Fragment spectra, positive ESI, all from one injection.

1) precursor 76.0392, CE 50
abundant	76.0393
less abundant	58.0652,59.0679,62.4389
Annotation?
Tentative composition C2H6NO2+. tR 80 s.

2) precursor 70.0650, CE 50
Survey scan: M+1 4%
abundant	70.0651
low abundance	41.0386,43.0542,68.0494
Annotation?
Composition C4H8N+; not identified further. Confidence 0.99. tR 79 s.
Peaks:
- m/z 70.0651 C4H8N+ (precursor)
- m/z 43.0542 C3H7+ loss of HCN
- m/z 41.0386 C3H5+ loss of CH3N

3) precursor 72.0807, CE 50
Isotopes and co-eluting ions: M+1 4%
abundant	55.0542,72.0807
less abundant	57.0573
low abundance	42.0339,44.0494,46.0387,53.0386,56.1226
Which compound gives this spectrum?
Composition C4H10N+; not identified further. Possibly formed in the source. Confidence 1.00. tR 79 s.
Peaks:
- m/z 72.0807 C4H10N+ (precursor)
- m/z 55.0542 C4H7+ loss of NH3

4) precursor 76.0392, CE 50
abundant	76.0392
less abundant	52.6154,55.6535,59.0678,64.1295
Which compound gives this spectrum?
Tentative composition C2H6NO2+. This scan alone may not settle the call. tR 85 s.

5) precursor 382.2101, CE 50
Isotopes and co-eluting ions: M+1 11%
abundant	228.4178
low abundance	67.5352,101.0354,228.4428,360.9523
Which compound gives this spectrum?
Composition C17H33KN3O4+; not identified further. This ion alone may not settle the call. Much of the strong signal is not assigned to this ion. tR 81 s.

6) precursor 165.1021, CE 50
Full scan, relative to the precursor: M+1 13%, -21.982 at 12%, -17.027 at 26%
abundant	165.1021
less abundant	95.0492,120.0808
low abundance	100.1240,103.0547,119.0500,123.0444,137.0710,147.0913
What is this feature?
Likely formula C9H12N2O ([M+H]+, ion C9H13N2O+). Confidence 0.77. tR 79 s.
Peaks:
- m/z 165.1021 C9H13N2O+ (precursor)
- m/z 147.0913 C9H11N2+ loss of H2O
- m/z 137.0710 C7H9N2O+ loss of C2H4
- m/z 120.0808 C8H10N+ loss of CH3NO
- m/z 119.0500 C8H7O+ loss of CH6N2
- m/z 103.0547 C8H7+ loss of CH6N2O
- m/z 95.0492 C6H7O+ loss of C3H6N2
Possible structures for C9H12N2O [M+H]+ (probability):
- NC(=O)C(N)Cc1ccccc1, p=40%
- something else, p=60%

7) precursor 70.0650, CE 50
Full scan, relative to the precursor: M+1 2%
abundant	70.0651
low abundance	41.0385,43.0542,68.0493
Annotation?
Composition C4H8N+; not identified further. Possibly formed in the source. Confidence 0.99. tR 83 s.
Peaks:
- m/z 70.0651 C4H8N+ (precursor)
- m/z 43.0542 C3H7+ loss of HCN
- m/z 41.0385 C3H5+ loss of CH3N

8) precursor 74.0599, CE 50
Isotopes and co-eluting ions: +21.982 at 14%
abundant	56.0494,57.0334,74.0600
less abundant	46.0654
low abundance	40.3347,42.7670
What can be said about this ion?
Likely formula C3H7NO ([M+H]+, ion C3H8NO+). Confidence 0.89. tR 86 s.
Peaks:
- m/z 74.0600 C3H8NO+ (precursor)
- m/z 57.0334 C3H5O+ loss of NH3
- m/z 56.0494 C3H6N+ loss of H2O
- m/z 46.0654 C2H8N+ loss of CO
Possible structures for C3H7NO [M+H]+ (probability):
- Aminoacetone, CC(=O)CN, p=39%
- Propanamide, CCC(N)=O, p=9%
- 2-aminoprop-2-en-1-ol, C=C(N)CO, p=3%
- something else, p=49%

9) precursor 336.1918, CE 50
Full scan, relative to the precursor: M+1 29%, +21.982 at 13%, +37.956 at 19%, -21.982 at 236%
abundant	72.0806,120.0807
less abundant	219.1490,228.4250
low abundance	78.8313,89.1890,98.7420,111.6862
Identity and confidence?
Likely formula C17H25N3O4 ([M+H]+, ion C17H26N3O4+). Confidence 0.99. tR 82 s.
Peaks:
- m/z 219.1490 C13H19N2O+
- m/z 120.0807 C8H10N+
- m/z 72.0806 C4H10N+
Possible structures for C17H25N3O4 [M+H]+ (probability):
- Phe-Val-Ala, CC(NC(=O)C(NC(=O)C(N)Cc1ccccc1)C(C)C)C(=O)O, p=12%
- Val-Phe-Ala, CC(NC(=O)C(Cc1ccccc1)NC(=O)C(N)C(C)C)C(=O)O, p=8%
- something else, p=80%

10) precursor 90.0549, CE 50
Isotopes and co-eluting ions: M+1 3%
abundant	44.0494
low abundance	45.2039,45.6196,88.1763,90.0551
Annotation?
Likely formula C3H7NO2 ([M+H]+, ion C3H8NO2+). This scan alone may not settle the call. Confidence 0.71. tR 87 s.
Peaks:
- m/z 90.0551 C3H8NO2+ (precursor)
- m/z 44.0494 C2H6N+ loss of CH2O2
Possible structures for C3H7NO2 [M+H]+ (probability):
- Alanine, CC(N)C(=O)O, p=31%
- something else, p=69%

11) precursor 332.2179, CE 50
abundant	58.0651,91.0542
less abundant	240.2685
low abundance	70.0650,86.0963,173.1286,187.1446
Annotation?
Tentative composition C15H30N3O5+. This ion alone may not settle the call. Confidence 0.75. The spectrum may be mixed. tR 86 s.
Peaks:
- m/z 91.0542 C7H7+
- m/z 58.0651 C3H8N+

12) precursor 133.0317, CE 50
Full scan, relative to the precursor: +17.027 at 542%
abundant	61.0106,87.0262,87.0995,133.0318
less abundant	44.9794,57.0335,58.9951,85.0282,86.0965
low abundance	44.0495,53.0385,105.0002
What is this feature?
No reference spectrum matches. No confident formula. Neutral losses: CH2O2 to 87.0262, CH4S to 85.0282. Small ions: 85.0282 C4H5O2+, 57.0335 C3H5O+, 53.0385 C4H5+. tR 80 s.

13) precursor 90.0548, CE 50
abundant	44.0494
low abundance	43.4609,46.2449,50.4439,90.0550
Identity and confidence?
Likely formula C3H7NO2 ([M+H]+, ion C3H8NO2+). This scan alone may not settle the call. Confidence 0.78. tR 82 s.
Peaks:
- m/z 90.0550 C3H8NO2+ (precursor)
- m/z 44.0494 C2H6N+ loss of CH2O2
Possible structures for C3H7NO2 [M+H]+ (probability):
- Alanine, CC(N)C(=O)O, p=31%
- something else, p=69%

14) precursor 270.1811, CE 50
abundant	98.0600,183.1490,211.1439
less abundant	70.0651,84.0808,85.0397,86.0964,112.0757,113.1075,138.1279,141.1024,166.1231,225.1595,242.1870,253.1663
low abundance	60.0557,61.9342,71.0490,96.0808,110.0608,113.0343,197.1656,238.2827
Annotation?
Likely formula C13H23N3O3 ([M+H]+, ion C13H24N3O3+). Confidence 0.77. The spectrum may be mixed. tR 78 s.
Peaks:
- m/z 242.1870 C12H24N3O2+ loss of CO
- m/z 225.1595 C12H21N2O2+ loss of CH3NO
- m/z 211.1439 C11H19N2O2+ loss of C2H5NO
- m/z 197.1656 C11H21N2O+ loss of C2H3NO2
- m/z 183.1490 C10H19N2O+ loss of C3H5NO2
- m/z 166.1231 C10H16NO+
- m/z 141.1024 C7H13N2O+
- m/z 138.1279 C9H16N+
- m/z 113.1075 C6H13N2+
- m/z 113.0343 C4H5N2O2+
- m/z 112.0757 C6H10NO+
- m/z 110.0608 C6H8NO+
- m/z 98.0600 C5H8NO+
- m/z 96.0808 C6H10N+
- m/z 86.0964 C5H12N+
- m/z 85.0397 C3H5N2O+
- m/z 84.0808 C5H10N+
- m/z 71.0490 C4H7O+
- m/z 70.0651 C4H8N+

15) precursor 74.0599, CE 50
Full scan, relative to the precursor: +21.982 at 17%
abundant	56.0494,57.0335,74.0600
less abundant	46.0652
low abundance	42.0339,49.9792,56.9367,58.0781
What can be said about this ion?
Likely formula C3H7NO ([M+H]+, ion C3H8NO+). Confidence 0.88. tR 81 s.
Peaks:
- m/z 74.0600 C3H8NO+ (precursor)
- m/z 57.0335 C3H5O+ loss of NH3
- m/z 56.0494 C3H6N+ loss of H2O
- m/z 46.0652 C2H8N+ loss of CO
- m/z 42.0339 C2H4N+ loss of CH4O
Possible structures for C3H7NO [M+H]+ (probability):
- Aminoacetone, CC(=O)CN, p=39%
- Propanamide, CCC(N)=O, p=9%
- 2-aminoprop-2-en-1-ol, C=C(N)CO, p=3%
- something else, p=49%

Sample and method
Organism: Escherichia coli
Mass spectrometer: Thermo Orbitrap Exploris 240
Run details: dose: 4x MIC; material: culture supernatant; strain: clinical isolate; time: 2 h
Title: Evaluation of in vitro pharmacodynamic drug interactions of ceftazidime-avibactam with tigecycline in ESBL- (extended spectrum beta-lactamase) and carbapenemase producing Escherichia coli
